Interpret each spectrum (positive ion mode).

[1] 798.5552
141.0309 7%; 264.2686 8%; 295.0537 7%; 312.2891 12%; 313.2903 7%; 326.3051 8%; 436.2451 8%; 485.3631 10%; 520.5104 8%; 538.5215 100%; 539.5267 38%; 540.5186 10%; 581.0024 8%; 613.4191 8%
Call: Fragment formulas: 540.5186 C37H66NO+, 538.5215 C34H68NO3+, 485.3631 C24H54O7P+, 326.3051 C20H40NO2+, 312.2891 C19H38NO2+, 264.2686 C18H34N+. Tentatively the lipid PI-Cer 34:0;O3 (C40H80NO12P, [M+H]+). It comes off at 12.2 min.

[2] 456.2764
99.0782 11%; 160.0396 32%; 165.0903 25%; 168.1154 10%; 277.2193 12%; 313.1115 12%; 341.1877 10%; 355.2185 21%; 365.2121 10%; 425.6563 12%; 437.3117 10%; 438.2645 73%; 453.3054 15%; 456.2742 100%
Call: Ion formula probably C25H39NNaO5+. This ion alone may not settle the call. It comes off at 10.7 min.

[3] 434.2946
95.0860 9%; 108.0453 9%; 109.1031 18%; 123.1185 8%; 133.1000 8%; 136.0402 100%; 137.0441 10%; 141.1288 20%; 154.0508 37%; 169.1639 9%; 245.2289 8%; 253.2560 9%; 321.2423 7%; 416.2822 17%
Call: The ion is C25H40NO5+. This scan alone may not settle the call. It comes off at 10.7 min.

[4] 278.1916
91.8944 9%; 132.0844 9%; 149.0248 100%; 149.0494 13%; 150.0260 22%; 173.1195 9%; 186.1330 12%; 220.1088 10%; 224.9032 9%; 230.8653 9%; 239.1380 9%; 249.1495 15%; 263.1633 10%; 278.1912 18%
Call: Ion formula probably C20H24N+. This scan alone may not settle the call. It comes off at 12.8 min.

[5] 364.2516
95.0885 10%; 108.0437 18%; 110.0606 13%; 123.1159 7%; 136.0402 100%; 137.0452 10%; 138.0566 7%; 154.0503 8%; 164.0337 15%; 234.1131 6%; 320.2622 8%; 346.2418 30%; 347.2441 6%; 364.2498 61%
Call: C21H34NO4+; most likely C21H33NO4 as [M+H]+. No structure assigned. This scan alone may not settle the call. It comes off at 11.1 min.

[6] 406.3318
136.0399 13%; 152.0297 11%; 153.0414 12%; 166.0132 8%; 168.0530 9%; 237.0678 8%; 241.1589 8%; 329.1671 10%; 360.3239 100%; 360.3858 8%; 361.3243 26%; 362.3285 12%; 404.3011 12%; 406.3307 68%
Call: Ion formula probably C25H44NO3+. It comes off at 12.6 min.

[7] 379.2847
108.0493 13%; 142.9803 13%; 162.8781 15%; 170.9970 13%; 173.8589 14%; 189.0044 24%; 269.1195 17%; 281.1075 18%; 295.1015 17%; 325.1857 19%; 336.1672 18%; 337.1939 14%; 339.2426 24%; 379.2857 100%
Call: Ion formula probably C23H39O4+. This scan alone may not settle the call. Some main peaks are unassigned, so the spectrum may be mixed. It comes off at 11.8 min.

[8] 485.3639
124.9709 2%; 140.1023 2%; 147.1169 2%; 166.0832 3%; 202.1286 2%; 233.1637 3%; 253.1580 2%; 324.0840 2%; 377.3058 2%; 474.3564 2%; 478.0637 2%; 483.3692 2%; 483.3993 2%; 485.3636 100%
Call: Ion formula probably C29H50NaO4+. This ion alone may not settle the call. It comes off at 12.1 min.

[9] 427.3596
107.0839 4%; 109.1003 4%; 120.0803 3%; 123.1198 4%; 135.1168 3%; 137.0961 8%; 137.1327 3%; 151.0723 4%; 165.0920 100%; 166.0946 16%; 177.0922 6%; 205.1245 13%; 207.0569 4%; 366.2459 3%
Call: C29H47O2+; most likely C29H46O2 as [M+H]+. No structure assigned. It comes off at 10.5 min.
Ranked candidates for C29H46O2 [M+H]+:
  CC(C)=CCCC(C)=CCCC(C)CCCC1(C)CCc2c(C)c(O)c(C)c(C)c2O1 (0.30)
  CC(C)=CCCC(C)=CCCC(C)=CCCC(C)CCc1c(C)c(O)c(C)c(C)c1O (0.08)
  not listed (0.62)

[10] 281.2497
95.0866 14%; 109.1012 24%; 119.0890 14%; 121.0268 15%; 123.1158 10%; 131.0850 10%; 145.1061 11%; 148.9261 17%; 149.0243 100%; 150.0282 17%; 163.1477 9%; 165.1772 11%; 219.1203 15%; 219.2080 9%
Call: The ion is C18H33O2+. This scan alone may not settle the call. Some main peaks are unassigned, so the spectrum may be mixed. It comes off at 10.6 min.

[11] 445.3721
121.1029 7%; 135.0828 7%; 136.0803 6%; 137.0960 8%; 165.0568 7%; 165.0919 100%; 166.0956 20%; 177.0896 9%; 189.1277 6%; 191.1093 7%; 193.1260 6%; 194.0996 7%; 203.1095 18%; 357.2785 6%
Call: Ion formula probably C29H49O3+. This scan alone may not settle the call. It comes off at 11.2 min.

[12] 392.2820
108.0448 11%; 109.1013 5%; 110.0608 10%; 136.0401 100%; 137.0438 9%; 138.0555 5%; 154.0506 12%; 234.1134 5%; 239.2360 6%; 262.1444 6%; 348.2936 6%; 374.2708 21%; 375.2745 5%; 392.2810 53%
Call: Assigned ions: 374.2708 C23H36NO3+, 154.0506 C7H8NO3+, 136.0401 C7H6NO2+, 108.0448 C6H6NO+. Likely 5-(hexadecanoylamino)-2-hydroxybenzoic acid, CCCCCCCCCCCCCCCC(=O)Nc1ccc(O)c(C(=O)O)c1 or a close isomer (C23H37NO4, [M+H]+). It comes off at 12.2 min.
Ranked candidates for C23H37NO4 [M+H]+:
  5-(hexadecanoylamino)-2-hydroxybenzoic acid, CCCCCCCCCCCCCCCC(=O)Nc1ccc(O)c(C(=O)O)c1 (0.73)
  not listed (0.27)

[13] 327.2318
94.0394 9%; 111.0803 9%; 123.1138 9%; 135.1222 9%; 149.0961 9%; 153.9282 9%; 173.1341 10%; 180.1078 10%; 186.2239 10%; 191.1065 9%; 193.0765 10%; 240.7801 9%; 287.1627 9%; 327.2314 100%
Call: Ion formula probably C20H32NaO2+. This scan alone may not settle the call. It comes off at 10.5 min.

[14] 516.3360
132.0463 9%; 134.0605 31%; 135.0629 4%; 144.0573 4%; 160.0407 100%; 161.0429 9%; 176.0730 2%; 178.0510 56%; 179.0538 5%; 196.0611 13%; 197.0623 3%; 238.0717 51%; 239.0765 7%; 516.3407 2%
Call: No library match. Ranked ion formulas (unconfirmed): C27H50NO6S+ 0.34. It comes off at 12.2 min.

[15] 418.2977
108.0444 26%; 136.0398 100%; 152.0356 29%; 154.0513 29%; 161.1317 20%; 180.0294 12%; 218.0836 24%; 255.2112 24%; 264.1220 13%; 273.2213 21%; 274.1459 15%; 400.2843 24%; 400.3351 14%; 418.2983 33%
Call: Ion formula probably C25H40NO4+. This scan alone may not settle the call. It comes off at 12.3 min.

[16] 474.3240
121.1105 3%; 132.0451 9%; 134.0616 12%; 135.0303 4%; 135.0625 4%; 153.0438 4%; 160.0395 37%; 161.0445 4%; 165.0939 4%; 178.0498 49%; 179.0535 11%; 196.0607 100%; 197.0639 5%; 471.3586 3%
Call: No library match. Ranked ion formulas (unconfirmed): C25H48NO5S+ 0.53. Top candidate: [M+H]+ of C25H47NO5S. It comes off at 10.6 min.

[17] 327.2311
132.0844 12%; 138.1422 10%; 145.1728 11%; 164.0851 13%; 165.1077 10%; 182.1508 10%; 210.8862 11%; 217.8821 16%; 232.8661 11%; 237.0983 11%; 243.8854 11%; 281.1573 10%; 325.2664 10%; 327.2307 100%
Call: Ion formula probably C20H32NaO2+. This scan alone may not settle the call. Some main peaks are unassigned, so the spectrum may be mixed. It comes off at 12.7 min.

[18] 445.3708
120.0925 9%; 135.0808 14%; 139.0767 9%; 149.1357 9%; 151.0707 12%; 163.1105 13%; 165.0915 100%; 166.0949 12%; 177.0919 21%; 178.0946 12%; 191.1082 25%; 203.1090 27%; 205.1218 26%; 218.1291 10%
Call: C29H49O3+; most likely C29H48O3 as [M+H]+. No structure assigned. This scan alone may not settle the call. It comes off at 12.1 min.
Ranked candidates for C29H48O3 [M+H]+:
  Cc1c(C)c2c(c(C)c1O)CC(=O)C(C)(CCCC(C)CCCC(C)CCCC(C)C)O2 (0.07)
  Cc1c(C)c2c(c(C)c1O)CCC(C)(CCCC(C)CCCC(C)CCCC1(C)CO1)O2 (in silico) (0.06)
  Cc1c(C)c2c(c(C=O)c1O)CCC(C)(CCCC(C)CCCC(C)CCCC(C)C)O2 (0.03)
  not listed (0.84)

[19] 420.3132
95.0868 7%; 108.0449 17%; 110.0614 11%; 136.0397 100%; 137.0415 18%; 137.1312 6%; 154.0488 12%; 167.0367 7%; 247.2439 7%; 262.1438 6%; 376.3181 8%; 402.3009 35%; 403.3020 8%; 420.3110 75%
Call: Likely 2-hydroxy-5-(octadecanoylamino)benzoic acid, CCCCCCCCCCCCCCCCCC(=O)Nc1ccc(O)c(C(=O)O)c1 or a close isomer (C25H41NO4, [M+H]+). This scan alone may not settle the call. It comes off at 13.0 min.
Ranked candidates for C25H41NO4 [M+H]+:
  2-hydroxy-5-(octadecanoylamino)benzoic acid, CCCCCCCCCCCCCCCCCC(=O)Nc1ccc(O)c(C(=O)O)c1 (0.71)
  not listed (0.29)

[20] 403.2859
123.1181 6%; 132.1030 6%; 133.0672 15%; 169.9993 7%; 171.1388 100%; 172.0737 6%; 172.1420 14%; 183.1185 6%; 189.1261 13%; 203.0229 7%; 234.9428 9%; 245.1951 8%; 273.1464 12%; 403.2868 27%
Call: Ion formula probably C25H39O4+. This scan alone may not settle the call. It comes off at 11.9 min.

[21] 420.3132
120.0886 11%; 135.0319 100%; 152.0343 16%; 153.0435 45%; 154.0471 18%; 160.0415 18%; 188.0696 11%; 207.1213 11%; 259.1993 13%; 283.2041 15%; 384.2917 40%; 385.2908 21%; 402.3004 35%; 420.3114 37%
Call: Ion formula probably C25H42NO4+. This scan alone may not settle the call. It comes off at 12.9 min.
Ranked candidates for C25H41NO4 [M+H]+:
  2-hydroxy-5-(octadecanoylamino)benzoic acid, CCCCCCCCCCCCCCCCCC(=O)Nc1ccc(O)c(C(=O)O)c1 (0.40)
  not listed (0.60)

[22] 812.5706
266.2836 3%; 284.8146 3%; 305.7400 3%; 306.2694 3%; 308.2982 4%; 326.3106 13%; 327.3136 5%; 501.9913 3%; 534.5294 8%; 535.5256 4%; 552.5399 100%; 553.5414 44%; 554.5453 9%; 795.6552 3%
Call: C41H83NO12P+; most likely C41H82NO12P as [M+H]+. No structure assigned. It comes off at 13.0 min.

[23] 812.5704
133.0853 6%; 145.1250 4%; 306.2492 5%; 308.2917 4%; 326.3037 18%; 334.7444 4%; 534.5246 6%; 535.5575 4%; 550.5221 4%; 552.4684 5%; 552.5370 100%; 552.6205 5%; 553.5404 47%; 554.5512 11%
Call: C41H83NO12P+; most likely C41H82NO12P as [M+H]+. No structure assigned. This scan alone may not settle the call. It comes off at 12.5 min.

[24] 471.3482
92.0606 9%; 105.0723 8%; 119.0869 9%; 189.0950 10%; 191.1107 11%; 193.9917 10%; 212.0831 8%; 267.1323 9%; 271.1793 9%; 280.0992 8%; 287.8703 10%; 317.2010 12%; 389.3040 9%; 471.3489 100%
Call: Ion formula probably C30H47O4+. This scan alone may not settle the call. It comes off at 10.8 min.

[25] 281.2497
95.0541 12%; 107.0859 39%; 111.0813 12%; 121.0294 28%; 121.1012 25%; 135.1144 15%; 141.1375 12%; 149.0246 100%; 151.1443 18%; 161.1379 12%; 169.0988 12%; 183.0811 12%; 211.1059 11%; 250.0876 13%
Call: The ion is C18H33O2+. This scan alone may not settle the call. Some main peaks are unassigned, so the spectrum may be mixed. It comes off at 10.6 min.

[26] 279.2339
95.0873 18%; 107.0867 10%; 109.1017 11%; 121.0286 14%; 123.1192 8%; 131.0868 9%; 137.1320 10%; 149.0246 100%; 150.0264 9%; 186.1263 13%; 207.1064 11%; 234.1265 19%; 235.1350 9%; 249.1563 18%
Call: The ion is C18H31O2+. This scan alone may not settle the call. Some main peaks are unassigned, so the spectrum may be mixed. It comes off at 11.1 min.

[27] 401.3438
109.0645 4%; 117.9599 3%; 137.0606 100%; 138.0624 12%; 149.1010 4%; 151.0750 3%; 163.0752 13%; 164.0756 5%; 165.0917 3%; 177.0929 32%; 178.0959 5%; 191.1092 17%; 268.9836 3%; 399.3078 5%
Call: The ion is C27H45O2+. Class: Prenol lipids. This scan alone may not settle the call. It comes off at 12.3 min.
Ranked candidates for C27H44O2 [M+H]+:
  CC(=CCCC1(C)CCc2cc(O)cc(C)c2O1)CCCC(C)CCCC(C)C (0.30)
  not listed (0.70)

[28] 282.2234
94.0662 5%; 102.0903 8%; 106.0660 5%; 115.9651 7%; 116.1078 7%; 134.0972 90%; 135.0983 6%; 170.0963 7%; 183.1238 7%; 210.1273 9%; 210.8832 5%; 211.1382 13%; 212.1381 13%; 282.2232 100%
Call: [M+H]+ of C20H27N; best candidate, uncertain: DBDPA, CC(C)(C)c1ccc(Nc2ccc(C(C)(C)C)cc2)cc1. Class: Benzene and substituted derivatives. It comes off at 12.2 min.
Ranked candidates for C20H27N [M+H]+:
  DBDPA, CC(C)(C)c1ccc(Nc2ccc(C(C)(C)C)cc2)cc1 (0.51)
  N-phenyl-4-(2,4,4-trimethylpentan-2-yl)aniline, CC(C)(C)CC(C)(C)c1ccc(Nc2ccccc2)cc1 (0.13)
  not listed (0.36)

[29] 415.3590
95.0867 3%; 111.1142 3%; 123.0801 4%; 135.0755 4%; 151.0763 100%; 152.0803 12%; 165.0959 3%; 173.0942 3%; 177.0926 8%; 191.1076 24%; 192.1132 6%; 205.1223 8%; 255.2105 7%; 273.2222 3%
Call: Ion formula probably C28H47O2+. Class: Prenol lipids. It comes off at 12.7 min.
Ranked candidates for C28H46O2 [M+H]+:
  CC(C)=CCCC(C)CCCC(C)CCCC1(C)CCc2cc(O)c(C)c(C)c2O1 (0.28)
  CC(C)=CCCC(C)CCCC(C)CCCC1(C)CCc2c(C)c(O)cc(C)c2O1 (0.13)
  not listed (0.59)

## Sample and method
Listed for the study as a whole: Homo sapiens, Rattus norvegicus
Instrument: maXis
Preparation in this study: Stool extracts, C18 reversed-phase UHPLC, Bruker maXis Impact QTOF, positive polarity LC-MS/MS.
Material: stool
Method: C18 RP-UHPLC, positive mode, Bruker maXis Impact
Study: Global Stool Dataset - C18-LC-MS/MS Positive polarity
